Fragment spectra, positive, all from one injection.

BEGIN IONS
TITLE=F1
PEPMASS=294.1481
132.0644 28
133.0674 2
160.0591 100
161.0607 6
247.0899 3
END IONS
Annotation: Tentative formulas, best first: C11H24N3O4S+, score 0.70. Top candidate: [M+H]+ of C11H23N3O4S. If C11H24N3O4S+: assigned ions: 160.0591 C6H10NO4+, 132.0644 C5H10NO3+. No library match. RT = 0.5 min

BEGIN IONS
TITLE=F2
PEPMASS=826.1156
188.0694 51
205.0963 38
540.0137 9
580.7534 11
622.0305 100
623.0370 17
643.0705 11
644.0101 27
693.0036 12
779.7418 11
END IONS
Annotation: Precursor loses C8H13NO5 to 623.0370. Formula: undetermined. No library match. RT = 1.4 min

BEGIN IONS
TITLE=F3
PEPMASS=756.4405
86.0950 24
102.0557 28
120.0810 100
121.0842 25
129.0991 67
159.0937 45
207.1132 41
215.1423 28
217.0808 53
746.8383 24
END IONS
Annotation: By mass alone: 102.0557 C4H8NO2+, 86.0950 C5H12N+. Often a marker: 86.0950 (leucine or isoleucine immonium); isomers are possible. Formula: undetermined. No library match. RT = 3.6 min

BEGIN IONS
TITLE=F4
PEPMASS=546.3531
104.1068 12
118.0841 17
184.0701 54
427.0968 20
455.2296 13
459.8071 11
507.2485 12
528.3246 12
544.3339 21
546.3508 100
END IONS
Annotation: Ion formula C28H53NO7P+; adduct and structure open. A better scan would help confirm this. RT = 4.4 min

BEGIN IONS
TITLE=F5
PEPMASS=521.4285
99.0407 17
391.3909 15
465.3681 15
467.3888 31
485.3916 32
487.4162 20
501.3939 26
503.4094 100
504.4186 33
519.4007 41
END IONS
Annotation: Precursor loses C4H8 to 465.3681. Formula: undetermined. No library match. RT = 5.7 min

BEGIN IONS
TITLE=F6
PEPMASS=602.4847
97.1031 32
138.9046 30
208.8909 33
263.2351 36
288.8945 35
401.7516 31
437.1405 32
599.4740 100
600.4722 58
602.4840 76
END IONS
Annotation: Formula: undetermined. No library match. RT = 6.3 min

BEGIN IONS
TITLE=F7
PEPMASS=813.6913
184.0341 8
184.0720 100 C5H15NO4P+
200.9526 7
216.9192 12
226.9479 16
420.8871 8
538.8107 7
614.8107 9
690.5088 7
813.6870 39 C47H94N2O6P+ precursor
END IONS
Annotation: Tentatively the lipid SM 42:2;O2 (C47H93N2O6P, [M+H]+). A better scan would help confirm this. (p = 0.62). RT = 7.5 min

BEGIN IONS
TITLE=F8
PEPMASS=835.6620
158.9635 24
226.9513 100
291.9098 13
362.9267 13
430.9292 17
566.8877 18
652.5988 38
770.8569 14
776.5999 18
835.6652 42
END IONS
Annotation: Tentative composition C47H93N2NaO6P+. A better scan would help confirm this. Some main peaks are unassigned, so the spectrum may be mixed. RT = 7.5 min

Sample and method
Species: Homo sapiens
Instrument: maXis
Preparation in this study: Blood plasma untargeted LC-MS/MS on a maXis qTOF, positive mode.
Method: LC-MS/MS positive mode maXis
Time: 240 min after dosing
Treatment: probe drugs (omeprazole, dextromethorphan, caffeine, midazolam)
Clinical group: before antibiotics
Material: blood plasma
Dataset: INN - Drug Metabolism Blood
